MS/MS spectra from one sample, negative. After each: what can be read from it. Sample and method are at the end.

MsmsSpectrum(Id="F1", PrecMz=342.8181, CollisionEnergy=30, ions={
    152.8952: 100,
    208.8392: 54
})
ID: Likely inorganic or metal-containing ion. A better scan would help confirm this. (p = 0.78). RT 11.9 min.

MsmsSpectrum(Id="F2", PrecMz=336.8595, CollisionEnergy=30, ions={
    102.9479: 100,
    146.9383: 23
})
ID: Likely inorganic or metal-containing ion. (p = 0.80). RT 11.9 min.

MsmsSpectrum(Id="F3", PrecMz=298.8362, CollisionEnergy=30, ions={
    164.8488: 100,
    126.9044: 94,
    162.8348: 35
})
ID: Likely inorganic or metal-containing ion. (p = 0.80). RT 11.9 min.

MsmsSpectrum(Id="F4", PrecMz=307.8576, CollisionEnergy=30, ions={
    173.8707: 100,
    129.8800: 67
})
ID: Likely inorganic or metal-containing ion. A better scan would help confirm this. (p = 0.76). RT 12.0 min.

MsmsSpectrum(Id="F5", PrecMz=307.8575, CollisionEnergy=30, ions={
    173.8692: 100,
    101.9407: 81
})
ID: Likely inorganic or metal-containing ion. A better scan would help confirm this. (p = 0.73). RT 12.2 min.

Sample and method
Species: Ipomoea batatas
Mass spectrometer: Shimadzu LCMS-9030
This injection: material: leaves; extract: 80% methanol; method: reversed-phase C18, negative mode, Shimadzu LCMS-9030 qTOF; strain: Bellevue; sample source: leaves Biological Replication; chromatography: Reversed phase; Shim pack Velox C18 (100 x 2.1 mm, 2.7 um)
Dataset: Metabolomic profiles of sweet potato (Ipomoea batatas) cultivars: Insights into biochemical differences
Repository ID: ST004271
